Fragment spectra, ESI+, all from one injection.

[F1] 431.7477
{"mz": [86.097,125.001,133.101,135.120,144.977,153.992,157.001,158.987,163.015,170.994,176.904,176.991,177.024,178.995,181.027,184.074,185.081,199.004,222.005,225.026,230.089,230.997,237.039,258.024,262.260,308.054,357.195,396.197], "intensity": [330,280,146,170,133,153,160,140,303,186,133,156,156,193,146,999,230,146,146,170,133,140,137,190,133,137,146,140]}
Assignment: No confident formula. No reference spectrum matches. RT 11.2 min.

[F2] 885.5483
{"mz": [79.054,81.069,98.984,104.108,105.070,117.073,133.100,145.101,159.116,184.074,191.179,216.943,267.216,284.006,285.221,292.175,341.301,341.366,381.668,498.244,625.518,626.531,627.529,628.542,629.545,630.563,872.650,882.494], "intensity": [76,107,80,105,112,93,104,112,129,175,80,87,110,282,88,110,486,114,78,82,542,326,999,352,245,102,133,87], "assignment": ["C6H7+","C6H9+","H4O4P+","","C8H9+","","C10H13+","C11H13+","C12H15+","","C14H23+","","","","C20H29O+","","","","","","","","","C41H72O4+•","","","",""]}
Assignment: A weak lead: PI 38:5, C47H81O13P, [M+H]+. A better scan would help confirm this. Confidence 0.55. RT 11.2 min.

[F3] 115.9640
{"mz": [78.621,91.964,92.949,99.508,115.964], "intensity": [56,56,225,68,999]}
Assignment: Likely inorganic or metal-containing ion. A better scan would help confirm this. Confidence 0.78. RT 11.4 min.

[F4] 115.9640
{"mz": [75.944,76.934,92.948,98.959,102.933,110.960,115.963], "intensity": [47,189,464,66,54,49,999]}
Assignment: Likely inorganic or metal-containing ion. Confidence 0.80. RT 11.4 min.

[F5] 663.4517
{"mz": [96.063,161.095,184.074,263.154,310.313,321.201,327.078,328.080,341.021,346.089,367.369,374.186,383.145,439.204,464.243,482.720,495.263,496.272,497.268,549.310,551.326,552.337,607.399,608.385,608.422,661.381,661.428,663.454], "intensity": [98,108,160,78,85,110,486,228,128,78,125,90,328,513,98,120,999,305,83,80,340,123,403,155,173,115,120,774], "assignment": ["","","","","","","C18H16O4P+","","","","","","","C26H32O4P+","","","C30H40O4P+","C30H41O4P+•","","C34H46O4P+","C34H48O4P+","C34H49O4P+•","","","","","","C42H64O4P+ precursor"]}
Assignment: [M+H]+ of C42H63O4P; a weak lead is Tris(2,4-di-tert-butylphenyl)phosphate, CC(C)(C)c1ccc(OP(=O)(Oc2ccc(C(C)(C)C)cc2C(C)(C)C)Oc2ccc(C(C)(C)C)cc2C(C)(C)C)c(C(C)(C)C)c1 or something close to it. Confidence 0.57. RT 11.5 min.
Chance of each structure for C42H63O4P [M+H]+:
Tris(2,4-di-tert-butylphenyl)phosphate, CC(C)(C)c1ccc(OP(=O)(Oc2ccc(C(C)(C)C)cc2C(C)(C)C)Oc2ccc(C(C)(C)C)cc2C(C)(C)C)c(C(C)(C)C)c1, p=0.21
other, p=0.79

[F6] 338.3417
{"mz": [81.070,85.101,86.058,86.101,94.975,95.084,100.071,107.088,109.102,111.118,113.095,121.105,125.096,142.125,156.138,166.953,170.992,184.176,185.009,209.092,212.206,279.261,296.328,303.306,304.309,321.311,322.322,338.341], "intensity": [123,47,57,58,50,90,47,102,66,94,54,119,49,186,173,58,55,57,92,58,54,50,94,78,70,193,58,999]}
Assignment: The ion is C22H44NO+. RT 11.7 min.

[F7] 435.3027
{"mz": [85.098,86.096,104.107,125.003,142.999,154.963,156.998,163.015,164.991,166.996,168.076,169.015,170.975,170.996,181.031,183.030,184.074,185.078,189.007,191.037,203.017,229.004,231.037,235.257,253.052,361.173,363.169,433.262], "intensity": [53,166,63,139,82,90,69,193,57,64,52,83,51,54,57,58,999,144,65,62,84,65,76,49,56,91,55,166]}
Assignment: No confident formula. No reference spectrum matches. RT 11.8 min.

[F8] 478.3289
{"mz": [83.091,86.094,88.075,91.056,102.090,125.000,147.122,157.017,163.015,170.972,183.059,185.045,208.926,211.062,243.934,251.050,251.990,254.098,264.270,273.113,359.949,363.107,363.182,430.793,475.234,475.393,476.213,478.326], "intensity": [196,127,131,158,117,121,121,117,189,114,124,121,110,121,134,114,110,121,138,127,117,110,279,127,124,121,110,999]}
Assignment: Tentative composition C24H49NO6P+. RT 11.8 min.

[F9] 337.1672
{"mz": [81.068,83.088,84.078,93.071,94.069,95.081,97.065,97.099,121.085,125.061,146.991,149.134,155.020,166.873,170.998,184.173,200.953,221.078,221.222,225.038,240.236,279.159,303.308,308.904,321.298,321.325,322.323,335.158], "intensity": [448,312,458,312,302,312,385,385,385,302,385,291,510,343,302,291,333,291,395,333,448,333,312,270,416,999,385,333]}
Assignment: No confident formula. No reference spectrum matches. RT 11.9 min.

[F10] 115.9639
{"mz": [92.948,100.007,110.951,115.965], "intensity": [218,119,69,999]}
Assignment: Likely inorganic or metal-containing ion. A better scan would help confirm this. Confidence 0.78. RT 12.1 min.

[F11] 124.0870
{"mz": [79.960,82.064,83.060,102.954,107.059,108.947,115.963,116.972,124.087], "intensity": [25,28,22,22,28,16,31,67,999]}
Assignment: Tentative composition C6H10N3+. RT 12.3 min.

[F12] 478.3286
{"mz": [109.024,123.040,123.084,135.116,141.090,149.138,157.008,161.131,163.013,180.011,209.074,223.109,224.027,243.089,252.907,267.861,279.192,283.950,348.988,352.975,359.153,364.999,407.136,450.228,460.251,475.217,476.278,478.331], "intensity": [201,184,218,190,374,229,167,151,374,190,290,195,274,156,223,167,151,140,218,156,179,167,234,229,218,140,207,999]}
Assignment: Tentative composition C29H45NNaO3+. A better scan would help confirm this. RT 12.4 min.

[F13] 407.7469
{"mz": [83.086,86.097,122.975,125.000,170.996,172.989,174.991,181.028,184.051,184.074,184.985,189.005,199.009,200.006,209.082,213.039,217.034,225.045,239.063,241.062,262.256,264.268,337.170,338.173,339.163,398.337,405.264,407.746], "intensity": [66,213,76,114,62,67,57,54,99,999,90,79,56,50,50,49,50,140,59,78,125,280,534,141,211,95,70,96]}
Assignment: No confident formula. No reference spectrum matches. RT 12.5 min.

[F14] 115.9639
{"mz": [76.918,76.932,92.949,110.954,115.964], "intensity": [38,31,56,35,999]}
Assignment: Likely inorganic or metal-containing ion. Confidence 0.65. RT 12.7 min.

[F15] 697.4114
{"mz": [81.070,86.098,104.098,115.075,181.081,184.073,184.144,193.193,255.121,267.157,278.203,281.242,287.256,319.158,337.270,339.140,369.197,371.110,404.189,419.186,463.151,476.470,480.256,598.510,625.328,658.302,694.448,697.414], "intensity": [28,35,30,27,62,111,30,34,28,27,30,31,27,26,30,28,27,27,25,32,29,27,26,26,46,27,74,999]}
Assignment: No confident formula. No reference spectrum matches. RT 12.7 min.

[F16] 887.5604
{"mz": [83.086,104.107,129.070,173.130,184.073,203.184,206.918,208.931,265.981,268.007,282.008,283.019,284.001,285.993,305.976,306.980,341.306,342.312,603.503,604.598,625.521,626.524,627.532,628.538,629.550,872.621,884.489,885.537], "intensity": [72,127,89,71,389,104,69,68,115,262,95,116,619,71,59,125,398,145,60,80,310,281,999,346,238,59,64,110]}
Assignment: No confident formula. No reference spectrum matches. RT 12.7 min.

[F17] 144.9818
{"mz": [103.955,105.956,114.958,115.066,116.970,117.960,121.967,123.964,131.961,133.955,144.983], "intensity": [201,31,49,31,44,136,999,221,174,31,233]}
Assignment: Likely inorganic or metal-containing ion. Confidence 0.80. RT 12.9 min.

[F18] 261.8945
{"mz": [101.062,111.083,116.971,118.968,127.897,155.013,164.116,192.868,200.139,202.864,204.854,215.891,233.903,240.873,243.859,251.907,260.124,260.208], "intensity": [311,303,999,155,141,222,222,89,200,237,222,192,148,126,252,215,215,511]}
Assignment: Tentative composition C4H2BrNNaO6+. A better scan would help confirm this. Much of the strong signal is not assigned to this ion. RT 12.9 min.

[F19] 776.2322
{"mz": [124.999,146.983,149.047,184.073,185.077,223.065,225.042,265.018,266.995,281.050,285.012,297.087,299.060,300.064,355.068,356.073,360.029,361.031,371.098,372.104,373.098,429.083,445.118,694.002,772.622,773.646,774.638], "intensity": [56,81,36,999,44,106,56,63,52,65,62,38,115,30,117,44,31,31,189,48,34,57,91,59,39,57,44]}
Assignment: Likely siloxane background ion. A better scan would help confirm this. Confidence 0.93. RT 12.9 min.

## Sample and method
Source: Homo sapiens
MS platform: maXis 4G
Preparation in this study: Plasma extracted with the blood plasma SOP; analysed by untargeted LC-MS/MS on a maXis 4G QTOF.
Material: blood plasma
Clinical group: healthy
Data set: Nobel twin study blood plasma
